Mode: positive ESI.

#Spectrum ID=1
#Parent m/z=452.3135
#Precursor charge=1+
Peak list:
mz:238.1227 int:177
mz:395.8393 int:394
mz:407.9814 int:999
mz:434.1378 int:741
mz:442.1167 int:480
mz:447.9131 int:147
The ion is C22H47NO6P+. A better scan would help confirm this. tR 21.6 min.

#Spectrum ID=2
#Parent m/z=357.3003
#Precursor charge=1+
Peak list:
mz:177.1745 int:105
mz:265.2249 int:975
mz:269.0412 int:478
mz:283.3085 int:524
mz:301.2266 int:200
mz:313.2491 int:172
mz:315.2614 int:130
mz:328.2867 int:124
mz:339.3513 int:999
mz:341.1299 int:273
The ion is C21H41O4+. A better scan would help confirm this. tR 23.3 min.

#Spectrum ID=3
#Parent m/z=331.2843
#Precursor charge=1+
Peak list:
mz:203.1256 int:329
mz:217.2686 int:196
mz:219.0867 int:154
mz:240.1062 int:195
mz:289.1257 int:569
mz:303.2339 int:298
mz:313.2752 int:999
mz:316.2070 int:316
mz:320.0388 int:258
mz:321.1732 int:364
Best ion formula, uncertain: C19H39O4+. tR 22.8 min.

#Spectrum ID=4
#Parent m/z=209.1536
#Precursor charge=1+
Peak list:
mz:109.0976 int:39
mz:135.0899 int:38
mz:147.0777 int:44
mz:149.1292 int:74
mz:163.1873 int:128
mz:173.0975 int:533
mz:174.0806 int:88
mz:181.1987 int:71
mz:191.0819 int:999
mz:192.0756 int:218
The ion is C13H21O2+. A better scan would help confirm this. Much of the strong signal is not assigned to this ion. tR 24.6 min.

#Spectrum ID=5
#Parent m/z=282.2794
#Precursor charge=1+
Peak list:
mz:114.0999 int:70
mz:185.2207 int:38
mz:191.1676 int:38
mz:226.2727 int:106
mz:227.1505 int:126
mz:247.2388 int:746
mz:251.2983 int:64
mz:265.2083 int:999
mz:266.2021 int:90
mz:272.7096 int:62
The ion is C18H36NO+. A better scan would help confirm this. tR 22.1 min.

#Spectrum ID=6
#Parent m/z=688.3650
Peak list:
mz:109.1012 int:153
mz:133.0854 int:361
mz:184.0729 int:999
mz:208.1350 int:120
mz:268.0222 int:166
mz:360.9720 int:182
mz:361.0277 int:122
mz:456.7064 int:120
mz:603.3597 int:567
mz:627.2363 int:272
By mass alone: 109.1012 C8H13+. tR 23.9 min.

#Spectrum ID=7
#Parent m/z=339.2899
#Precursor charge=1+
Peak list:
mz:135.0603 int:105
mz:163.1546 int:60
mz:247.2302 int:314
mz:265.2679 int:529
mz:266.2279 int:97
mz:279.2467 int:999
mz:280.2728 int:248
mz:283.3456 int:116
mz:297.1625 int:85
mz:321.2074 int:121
The ion is C21H39O3+. A better scan would help confirm this. Much of the strong signal is not assigned to this ion. tR 23.4 min.

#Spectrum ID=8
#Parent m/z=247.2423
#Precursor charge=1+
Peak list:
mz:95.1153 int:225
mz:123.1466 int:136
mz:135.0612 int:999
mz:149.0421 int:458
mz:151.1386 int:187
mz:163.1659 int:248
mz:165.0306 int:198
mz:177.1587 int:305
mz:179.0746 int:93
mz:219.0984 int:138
The ion is C18H31+. A better scan would help confirm this. Much of the strong signal is not assigned to this ion. tR 24.0 min.

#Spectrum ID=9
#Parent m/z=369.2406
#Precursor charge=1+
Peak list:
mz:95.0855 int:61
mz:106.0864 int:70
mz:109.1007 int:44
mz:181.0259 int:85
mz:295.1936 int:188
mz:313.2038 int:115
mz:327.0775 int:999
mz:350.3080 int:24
By mass alone: 106.0864 C4H12NO2+, 95.0855 C7H11+. tR 23.2 min.

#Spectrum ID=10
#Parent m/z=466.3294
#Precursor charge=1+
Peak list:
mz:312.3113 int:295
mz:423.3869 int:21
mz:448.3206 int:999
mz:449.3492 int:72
Best ion formula, uncertain: C23H49NO6P+. (p = 0.68). tR 24.3 min.
Fragment ions: 448.3206 C23H47NO5P+ (loss of H2O)

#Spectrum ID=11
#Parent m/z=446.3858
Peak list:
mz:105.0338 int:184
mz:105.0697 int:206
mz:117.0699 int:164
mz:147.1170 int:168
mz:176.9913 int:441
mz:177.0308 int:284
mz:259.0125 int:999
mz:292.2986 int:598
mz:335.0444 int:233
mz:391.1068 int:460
By mass alone: 147.1170 C11H15+, 117.0699 C9H9+, 105.0697 C8H9+. tR 24.6 min.

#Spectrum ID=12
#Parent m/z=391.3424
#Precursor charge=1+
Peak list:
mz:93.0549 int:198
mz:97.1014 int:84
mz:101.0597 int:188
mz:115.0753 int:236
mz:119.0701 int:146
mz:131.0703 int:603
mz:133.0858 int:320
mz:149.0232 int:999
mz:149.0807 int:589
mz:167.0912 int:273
Likely formula C22H46O5 ([M+H]+, ion C22H47O5+). (p = 0.88). tR 24.7 min.
Chance of each structure for C22H46O5 [M+H]+: 0.28 CC(C)CCCC(C)CCCC(C)CCCOCC(O)COCC(O)CO; 0.13 3-(3-hexadecoxy-2-hydroxypropoxy)propane-1,2-diol, CCCCCCCCCCCCCCCCOCC(O)COCC(O)CO; 0.07 CCCCC(CC)COCC(O)COCC(O)COCC(CC)CCCC; 0.52 none of these
Fragment ions: 167.0912 C6H15O5+; 149.0807 C6H13O4+; 131.0703 C6H11O3+; 119.0701 C5H11O3+; 115.0753 C6H11O2+; 101.0597 C5H9O2+; 97.1014 C7H13+; 93.0549 C3H9O3+

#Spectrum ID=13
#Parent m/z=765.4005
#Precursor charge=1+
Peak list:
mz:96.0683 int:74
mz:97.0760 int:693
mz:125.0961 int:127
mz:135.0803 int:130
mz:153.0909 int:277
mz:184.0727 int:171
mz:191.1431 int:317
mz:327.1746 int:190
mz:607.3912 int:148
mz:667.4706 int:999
By mass alone: 135.0803 C9H11O+, 125.0961 C8H13O+, 97.0760 C5H9N2+. tR 23.6 min.

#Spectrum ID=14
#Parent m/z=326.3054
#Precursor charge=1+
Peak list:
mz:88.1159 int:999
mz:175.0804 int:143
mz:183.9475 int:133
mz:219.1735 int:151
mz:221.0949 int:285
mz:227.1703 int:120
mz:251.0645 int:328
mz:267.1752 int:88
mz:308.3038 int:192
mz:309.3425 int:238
The ion is C20H40NO2+. tR 24.7 min.

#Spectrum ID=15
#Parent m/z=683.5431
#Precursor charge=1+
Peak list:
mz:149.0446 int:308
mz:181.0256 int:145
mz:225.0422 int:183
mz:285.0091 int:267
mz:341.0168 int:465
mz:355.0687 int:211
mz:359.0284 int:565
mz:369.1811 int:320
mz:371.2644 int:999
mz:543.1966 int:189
Likely siloxane background ion. (p = 0.95). tR 23.2 min.

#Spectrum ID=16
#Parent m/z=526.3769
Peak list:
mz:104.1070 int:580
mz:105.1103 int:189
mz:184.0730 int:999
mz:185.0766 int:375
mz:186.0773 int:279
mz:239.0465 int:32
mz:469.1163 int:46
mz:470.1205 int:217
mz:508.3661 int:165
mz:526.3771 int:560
Best ion formula, uncertain: C26H55NO7P+. The selected precursor is its M+2 isotope peak. (p = 0.83). tR 22.3 min.

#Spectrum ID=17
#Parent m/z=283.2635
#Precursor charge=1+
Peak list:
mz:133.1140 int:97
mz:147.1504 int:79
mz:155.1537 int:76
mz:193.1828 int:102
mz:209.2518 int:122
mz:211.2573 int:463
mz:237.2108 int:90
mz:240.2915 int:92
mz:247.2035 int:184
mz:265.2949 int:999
The ion is C18H35O2+. A better scan would help confirm this. tR 24.2 min.

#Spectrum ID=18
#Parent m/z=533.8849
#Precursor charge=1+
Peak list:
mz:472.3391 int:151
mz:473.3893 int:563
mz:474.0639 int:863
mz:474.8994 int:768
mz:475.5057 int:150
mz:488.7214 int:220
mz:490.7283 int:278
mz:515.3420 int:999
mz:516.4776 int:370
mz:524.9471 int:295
Likely inorganic or metal-containing ion. A better scan would help confirm this. (p = 0.78). tR 23.5 min.

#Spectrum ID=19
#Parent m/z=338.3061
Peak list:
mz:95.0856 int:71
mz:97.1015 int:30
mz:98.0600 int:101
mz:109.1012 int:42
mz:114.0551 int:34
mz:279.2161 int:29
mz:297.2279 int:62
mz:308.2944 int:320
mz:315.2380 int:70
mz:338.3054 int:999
Best ion formula, uncertain: C21H40NO2+. (p = 0.90). tR 24.1 min.
Fragment ions: 338.3054 C21H40NO2+ (precursor); 308.2944 C20H38NO+ (loss of CH2O); 114.0551 C5H8NO2+; 109.1012 C8H13+; 98.0600 C5H8NO+; 97.1015 C7H13+; 95.0856 C7H11+

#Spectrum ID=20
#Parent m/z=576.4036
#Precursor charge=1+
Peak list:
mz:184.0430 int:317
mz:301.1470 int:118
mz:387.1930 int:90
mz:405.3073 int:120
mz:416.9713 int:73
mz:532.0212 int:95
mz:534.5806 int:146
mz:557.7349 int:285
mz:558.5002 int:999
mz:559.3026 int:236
The ion is C30H59NO7P+. A better scan would help confirm this. tR 24.1 min.

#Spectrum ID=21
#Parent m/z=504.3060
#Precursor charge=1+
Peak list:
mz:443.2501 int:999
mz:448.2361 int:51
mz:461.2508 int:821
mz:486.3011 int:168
The ion is C23H48NNaO7P+. A better scan would help confirm this. tR 22.5 min.

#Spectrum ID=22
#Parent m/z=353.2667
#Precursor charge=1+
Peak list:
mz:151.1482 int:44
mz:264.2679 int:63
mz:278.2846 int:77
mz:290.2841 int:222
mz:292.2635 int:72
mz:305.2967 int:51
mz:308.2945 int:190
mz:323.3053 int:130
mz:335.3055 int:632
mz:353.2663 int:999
By mass alone: 151.1482 C11H19+. tR 23.6 min.

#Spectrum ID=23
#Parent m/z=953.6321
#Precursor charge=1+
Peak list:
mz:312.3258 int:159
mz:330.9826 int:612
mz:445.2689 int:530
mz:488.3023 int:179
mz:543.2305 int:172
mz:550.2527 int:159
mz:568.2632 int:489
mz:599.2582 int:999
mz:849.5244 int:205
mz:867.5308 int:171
A weak lead: LPE O-18:1, C23H48NO6P, [2M+Na]+. This ion alone may not settle the call. (p = 0.58). tR 24.8 min.
Fragment ions: 568.2632 C21H48NO12P2+; 312.3258 C20H42NO+

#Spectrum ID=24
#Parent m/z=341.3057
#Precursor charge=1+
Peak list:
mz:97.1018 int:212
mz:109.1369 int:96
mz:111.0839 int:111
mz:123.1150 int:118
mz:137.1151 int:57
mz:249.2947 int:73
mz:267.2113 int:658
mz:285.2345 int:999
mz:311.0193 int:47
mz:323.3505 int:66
Best ion formula, uncertain: C21H41O3+. tR 21.8 min.

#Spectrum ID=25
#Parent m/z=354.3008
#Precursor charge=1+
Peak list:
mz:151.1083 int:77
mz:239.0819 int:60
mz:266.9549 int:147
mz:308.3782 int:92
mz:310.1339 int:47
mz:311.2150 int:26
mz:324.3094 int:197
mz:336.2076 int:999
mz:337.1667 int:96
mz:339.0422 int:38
The ion is C21H40NO3+. A better scan would help confirm this. tR 22.4 min.

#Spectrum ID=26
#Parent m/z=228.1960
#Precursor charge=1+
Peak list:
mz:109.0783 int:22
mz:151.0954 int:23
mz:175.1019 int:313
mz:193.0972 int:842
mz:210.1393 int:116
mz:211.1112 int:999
Best ion formula, uncertain: C13H26NO2+. A better scan would help confirm this. Much of the strong signal is not assigned to this ion. tR 24.4 min.

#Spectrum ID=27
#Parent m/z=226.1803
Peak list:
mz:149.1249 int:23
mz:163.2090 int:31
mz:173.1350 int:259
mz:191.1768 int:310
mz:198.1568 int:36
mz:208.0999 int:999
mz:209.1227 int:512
The ion is C13H24NO2+. A better scan would help confirm this. Much of the strong signal is not assigned to this ion. tR 24.4 min.

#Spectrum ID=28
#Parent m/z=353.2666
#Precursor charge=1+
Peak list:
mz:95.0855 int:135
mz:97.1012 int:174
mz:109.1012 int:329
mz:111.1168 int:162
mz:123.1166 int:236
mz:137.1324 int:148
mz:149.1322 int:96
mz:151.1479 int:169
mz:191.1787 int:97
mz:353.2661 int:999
By mass alone: 151.1479 C11H19+, 149.1322 C11H17+, 137.1324 C10H17+, 123.1166 C9H15+, 111.1168 C8H15+, 109.1012 C8H13+, 97.1012 C7H13+, 95.0855 C7H11+. Tentative formulas, best first: C19H38NaO4+ (92% of fragment height). tR 22.5 min.

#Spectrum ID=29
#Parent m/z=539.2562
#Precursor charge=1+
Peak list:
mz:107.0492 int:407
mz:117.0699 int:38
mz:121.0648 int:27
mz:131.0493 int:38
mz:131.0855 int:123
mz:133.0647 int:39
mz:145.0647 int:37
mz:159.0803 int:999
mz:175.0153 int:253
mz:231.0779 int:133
By mass alone: 131.0855 C10H11+, 107.0492 C7H7O+. Tentative formulas, best first: C31H40O6P+ (97% of fragment height). tR 22.9 min.

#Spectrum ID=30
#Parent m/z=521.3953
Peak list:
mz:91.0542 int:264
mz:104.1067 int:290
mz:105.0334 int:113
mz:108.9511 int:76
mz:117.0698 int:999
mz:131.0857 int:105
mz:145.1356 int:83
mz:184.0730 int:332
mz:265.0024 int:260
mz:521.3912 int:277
By mass alone: 131.0857 C10H11+, 117.0698 C9H9+, 104.1067 C5H14NO+, 91.0542 C7H7+. Commonly read as 104.1067 (choline), 91.0542 (benzyl or tropylium), though other structures fit. tR 23.3 min.

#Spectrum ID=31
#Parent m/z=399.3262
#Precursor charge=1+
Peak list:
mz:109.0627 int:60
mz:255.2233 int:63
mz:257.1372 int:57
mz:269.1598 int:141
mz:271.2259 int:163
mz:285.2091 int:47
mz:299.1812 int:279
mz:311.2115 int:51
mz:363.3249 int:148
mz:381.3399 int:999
The ion is C27H43O2+. A better scan would help confirm this. Much of the strong signal is not assigned to this ion. tR 22.4 min.

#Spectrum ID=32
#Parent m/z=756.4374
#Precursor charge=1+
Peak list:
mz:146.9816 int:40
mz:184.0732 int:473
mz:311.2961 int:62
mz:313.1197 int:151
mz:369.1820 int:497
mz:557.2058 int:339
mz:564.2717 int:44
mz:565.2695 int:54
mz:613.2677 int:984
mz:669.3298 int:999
Tentative formulas, best first: C48H58N3O5+ (75% of fragment height). tR 22.3 min.

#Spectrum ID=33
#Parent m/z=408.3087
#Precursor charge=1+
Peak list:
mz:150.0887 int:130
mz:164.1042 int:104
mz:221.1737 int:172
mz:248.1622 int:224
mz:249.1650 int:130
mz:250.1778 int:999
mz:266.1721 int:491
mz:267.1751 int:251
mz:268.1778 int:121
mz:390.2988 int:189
Best ion formula, uncertain: C22H43NNaO4+. A better scan would help confirm this. (p = 0.80). tR 24.4 min.
Fragment ions: 390.2988 C22H41NNaO3+ (loss of H2O); 266.1721 C13H25NNaO3+; 250.1778 C13H25NNaO2+; 248.1622 C13H23NNaO2+; 221.1737 C11H25O4+; 164.1042 C8H15NNaO+; 150.0887 C7H13NNaO+

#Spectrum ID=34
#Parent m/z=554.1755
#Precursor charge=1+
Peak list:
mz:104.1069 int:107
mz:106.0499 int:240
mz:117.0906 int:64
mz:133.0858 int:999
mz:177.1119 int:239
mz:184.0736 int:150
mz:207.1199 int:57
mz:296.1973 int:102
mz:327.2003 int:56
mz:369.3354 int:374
By mass alone: 133.0858 C6H13O3+, 106.0499 C3H8NO3+, 104.1069 C5H14NO+. Commonly read as 133.0858 (polyethylene glycol unit), though other structures fit. tR 23.5 min.

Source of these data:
Source: Homo sapiens
Mass spectrometer: LTQ Orbitrap Velos
Material: cultured lung cells, lipid extract
Time: 36 h
Extract: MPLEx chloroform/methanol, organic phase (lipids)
Strain: Calu-3
Treatment: mock infection
Method: lipidomics LC-MS/MS, positive mode, C18 column, LTQ Orbitrap Velos
Data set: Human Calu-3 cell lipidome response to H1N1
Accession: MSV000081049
